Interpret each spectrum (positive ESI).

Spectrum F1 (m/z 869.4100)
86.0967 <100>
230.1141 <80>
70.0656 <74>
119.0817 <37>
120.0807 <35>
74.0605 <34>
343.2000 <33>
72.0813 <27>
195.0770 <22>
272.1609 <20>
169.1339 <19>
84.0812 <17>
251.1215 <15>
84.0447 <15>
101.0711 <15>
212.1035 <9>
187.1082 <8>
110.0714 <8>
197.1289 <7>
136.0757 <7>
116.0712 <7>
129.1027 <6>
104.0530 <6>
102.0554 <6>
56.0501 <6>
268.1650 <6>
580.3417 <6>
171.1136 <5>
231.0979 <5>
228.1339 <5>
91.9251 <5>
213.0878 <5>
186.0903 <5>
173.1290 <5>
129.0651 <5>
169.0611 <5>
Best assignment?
Low-mass fragments fit 169.1339 C9H17N2O+, 136.0757 C8H10NO+, 120.0807 C8H10N+, 119.0817 C4H11N2O2+, 116.0712 C5H10NO2+, 110.0714 C5H8N3+, 102.0554 C4H8NO2+, 101.0711 C4H9N2O+, 86.0967 C5H12N+, 84.0812 C5H10N+, 84.0447 C4H6NO+, 74.0605 C3H8NO+, 72.0813 C4H10N+, 70.0656 C4H8N+, 56.0501 C3H6N+. Possible markers: 120.0807 (phenylalanine immonium), 86.0967 (leucine or isoleucine immonium), 84.0812 (lysine or pipecolate immonium). No confident formula. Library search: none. Eluted at 3.1 min.

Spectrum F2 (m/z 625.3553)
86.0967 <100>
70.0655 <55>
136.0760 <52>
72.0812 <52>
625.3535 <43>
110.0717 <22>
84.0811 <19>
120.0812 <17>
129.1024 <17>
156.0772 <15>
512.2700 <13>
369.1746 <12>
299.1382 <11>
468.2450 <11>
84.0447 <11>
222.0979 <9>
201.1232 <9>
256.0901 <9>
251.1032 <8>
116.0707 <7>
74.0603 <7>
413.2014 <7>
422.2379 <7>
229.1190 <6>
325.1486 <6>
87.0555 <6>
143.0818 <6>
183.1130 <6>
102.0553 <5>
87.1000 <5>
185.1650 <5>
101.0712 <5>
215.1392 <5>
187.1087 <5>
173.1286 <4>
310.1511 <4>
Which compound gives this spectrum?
Low-mass fragments fit 156.0772 C6H10N3O2+, 143.0818 C6H11N2O2+, 136.0760 C8H10NO+, 120.0812 C8H10N+, 116.0707 C5H10NO2+, 110.0717 C5H8N3+, 102.0553 C4H8NO2+, 87.0555 C3H7N2O+, 86.0967 C5H12N+, 84.0811 C5H10N+, 84.0447 C4H6NO+, 74.0603 C3H8NO+, 72.0812 C4H10N+, 70.0655 C4H8N+. Possible markers: 136.0760 (tyrosine immonium), 120.0812 (phenylalanine immonium), 110.0717 (histidine immonium). Candidate ion formulas, none certain: C29H49N6O9+ (score 0.28, explains 96%). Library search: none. Eluted at 3.1 min.

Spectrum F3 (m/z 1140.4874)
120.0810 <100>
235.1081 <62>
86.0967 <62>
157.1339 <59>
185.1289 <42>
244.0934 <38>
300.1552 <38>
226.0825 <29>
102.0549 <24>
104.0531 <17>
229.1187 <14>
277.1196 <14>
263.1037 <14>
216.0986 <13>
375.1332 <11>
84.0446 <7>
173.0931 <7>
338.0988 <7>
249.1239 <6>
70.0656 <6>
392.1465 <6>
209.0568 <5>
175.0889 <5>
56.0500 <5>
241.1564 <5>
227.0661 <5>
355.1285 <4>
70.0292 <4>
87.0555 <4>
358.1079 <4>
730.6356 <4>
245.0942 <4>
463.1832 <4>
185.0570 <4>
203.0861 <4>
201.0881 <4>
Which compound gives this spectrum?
Low-mass fragments fit 157.1339 C8H17N2O+, 120.0810 C8H10N+, 102.0549 C4H8NO2+, 86.0967 C5H12N+, 84.0446 C4H6NO+, 70.0656 C4H8N+, 56.0500 C3H6N+. Possible markers: 120.0810 (phenylalanine immonium), 86.0967 (leucine or isoleucine immonium). No confident formula. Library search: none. Eluted at 3.1 min.

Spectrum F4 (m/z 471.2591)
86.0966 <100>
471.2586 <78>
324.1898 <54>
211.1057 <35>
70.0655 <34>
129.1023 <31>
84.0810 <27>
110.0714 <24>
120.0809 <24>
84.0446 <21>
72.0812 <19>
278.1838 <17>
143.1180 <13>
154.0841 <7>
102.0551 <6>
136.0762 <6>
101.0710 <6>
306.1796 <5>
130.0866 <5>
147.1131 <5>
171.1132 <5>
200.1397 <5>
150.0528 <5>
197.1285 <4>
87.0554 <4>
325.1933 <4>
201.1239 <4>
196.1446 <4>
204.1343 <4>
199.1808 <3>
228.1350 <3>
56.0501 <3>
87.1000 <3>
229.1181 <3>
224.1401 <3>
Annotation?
Likely formula C23H36N4O5 ([M+Na]+, ion C23H36N4NaO5+). This ion alone may not settle the call. (p = 0.80). Eluted at 3.2 min.
Annotated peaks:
- 70.0655: C4H8N+
- 72.0812: C4H10N+
- 84.0446: C4H6NO+
- 84.0810: C5H10N+
- 86.0966: C5H12N+
- 87.0554: C3H7N2O+
- 101.0710: C4H9N2O+
- 102.0551: C4H8NO2+
- 110.0714: C5H8N3+
- 120.0809: C8H10N+
- 130.0866: C6H12NO2+
- 136.0762: C8H10NO+
- 143.1180: C7H15N2O+
- 147.1131: C6H15N2O2+
- 150.0528: C6H9NNaO2+
- 154.0841: C6H13NNaO2+
- 171.1132: C8H15N2O2+
- 197.1285: C10H17N2O2+
- 200.1397: C9H18N3O2+
- 201.1239: C9H17N2O3+
- 211.1057: C8H16N2NaO3+
- 278.1838: C13H25N3NaO2+
- 306.1796: C14H25N3NaO3+
- 324.1898: C14H27N3NaO4+
- 471.2586: precursor

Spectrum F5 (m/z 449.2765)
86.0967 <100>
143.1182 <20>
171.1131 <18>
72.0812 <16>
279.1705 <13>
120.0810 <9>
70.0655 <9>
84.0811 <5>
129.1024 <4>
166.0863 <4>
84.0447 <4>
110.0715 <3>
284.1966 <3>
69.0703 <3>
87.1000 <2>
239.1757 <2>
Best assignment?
[M+H]+ of C23H36N4O5; a weak lead is CC(C)CC(N)C(=O)NC(CC(C)C)C(=O)NCC(=O)NC(Cc1ccccc1)C(=O)O or something close to it. Class: Polypeptides. (p = 0.52). Eluted at 3.2 min.
Annotated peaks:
- 70.0655: C4H8N+
- 72.0812: C4H10N+
- 84.0811: C5H10N+
- 86.0967: C5H12N+
- 120.0810: C8H10N+
- 143.1182: C7H15N2O+
- 166.0863: C9H12NO2+
- 171.1131: C8H15N2O2+
- 279.1705: C15H23N2O3+

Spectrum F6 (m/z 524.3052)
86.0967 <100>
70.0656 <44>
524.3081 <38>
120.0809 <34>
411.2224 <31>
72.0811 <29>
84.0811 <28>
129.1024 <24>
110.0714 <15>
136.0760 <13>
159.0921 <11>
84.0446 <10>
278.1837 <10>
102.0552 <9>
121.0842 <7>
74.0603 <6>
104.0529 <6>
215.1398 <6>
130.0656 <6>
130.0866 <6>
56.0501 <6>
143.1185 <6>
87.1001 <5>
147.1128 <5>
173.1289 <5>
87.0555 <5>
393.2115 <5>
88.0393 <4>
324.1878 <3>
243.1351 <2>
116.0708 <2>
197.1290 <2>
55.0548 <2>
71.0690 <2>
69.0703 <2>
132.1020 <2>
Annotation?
Low-mass fragments fit 159.0921 C10H11N2+, 143.1185 C7H15N2O+, 136.0760 C8H10NO+, 130.0866 C6H12NO2+, 130.0656 C9H8N+, 120.0809 C8H10N+, 110.0714 C5H8N3+, 102.0552 C4H8NO2+, 86.0967 C5H12N+, 84.0811 C5H10N+, 84.0446 C4H6NO+, 74.0603 C3H8NO+, 72.0811 C4H10N+, 70.0656 C4H8N+, 56.0501 C3H6N+. Possible markers: 120.0809 (phenylalanine immonium), 86.0967 (leucine or isoleucine immonium), 84.0811 (lysine or pipecolate immonium). No confident formula. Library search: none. Eluted at 3.2 min.

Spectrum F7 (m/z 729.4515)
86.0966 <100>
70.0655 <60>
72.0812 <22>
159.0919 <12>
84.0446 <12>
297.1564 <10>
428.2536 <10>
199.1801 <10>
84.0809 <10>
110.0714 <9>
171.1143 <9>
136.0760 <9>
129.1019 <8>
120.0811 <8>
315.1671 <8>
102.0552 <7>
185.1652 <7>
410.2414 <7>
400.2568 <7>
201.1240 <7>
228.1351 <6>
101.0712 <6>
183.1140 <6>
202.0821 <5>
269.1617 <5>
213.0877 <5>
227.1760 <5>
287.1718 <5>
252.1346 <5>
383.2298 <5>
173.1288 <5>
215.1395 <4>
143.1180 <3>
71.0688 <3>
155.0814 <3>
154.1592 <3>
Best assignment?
Low-mass fragments fit 159.0919 C10H11N2+, 136.0760 C8H10NO+, 120.0811 C8H10N+, 110.0714 C5H8N3+, 102.0552 C4H8NO2+, 101.0712 C4H9N2O+, 86.0966 C5H12N+, 84.0809 C5H10N+, 84.0446 C4H6NO+, 72.0812 C4H10N+, 70.0655 C4H8N+. Possible markers: 86.0966 (leucine or isoleucine immonium), 70.0655 (proline immonium). No confident formula. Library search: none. Eluted at 3.2 min.

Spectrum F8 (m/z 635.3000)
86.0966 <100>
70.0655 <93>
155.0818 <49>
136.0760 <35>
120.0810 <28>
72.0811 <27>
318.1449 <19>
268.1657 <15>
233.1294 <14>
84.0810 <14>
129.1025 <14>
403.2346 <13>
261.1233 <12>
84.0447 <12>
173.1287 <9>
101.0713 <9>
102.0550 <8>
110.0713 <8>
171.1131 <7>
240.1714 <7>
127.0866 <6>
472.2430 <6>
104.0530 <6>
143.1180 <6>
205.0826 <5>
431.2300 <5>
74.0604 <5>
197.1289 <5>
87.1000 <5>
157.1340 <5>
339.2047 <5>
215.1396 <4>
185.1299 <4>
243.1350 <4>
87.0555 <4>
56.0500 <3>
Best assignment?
Low-mass fragments fit 173.1287 C8H17N2O2+, 171.1131 C8H15N2O2+, 155.0818 C7H11N2O2+, 143.1180 C7H15N2O+, 136.0760 C8H10NO+, 127.0866 C6H11N2O+, 120.0810 C8H10N+, 110.0713 C5H8N3+, 102.0550 C4H8NO2+, 101.0713 C4H9N2O+, 86.0966 C5H12N+, 84.0810 C5H10N+, 84.0447 C4H6NO+, 72.0811 C4H10N+, 70.0655 C4H8N+. Possible markers: 136.0760 (tyrosine immonium), 120.0810 (phenylalanine immonium), 86.0966 (leucine or isoleucine immonium). No confident formula. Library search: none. Eluted at 3.3 min.

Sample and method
Source: Mus musculus
Mass spectrometer: Q Exactive
Study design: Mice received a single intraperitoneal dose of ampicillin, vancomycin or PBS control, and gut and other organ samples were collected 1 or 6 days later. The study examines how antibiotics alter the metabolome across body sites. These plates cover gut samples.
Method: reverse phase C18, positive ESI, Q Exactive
Extract: methanol-water (1:1)
Material: colon
Study: ABX 3D Mouse Plates 1-16
Accession: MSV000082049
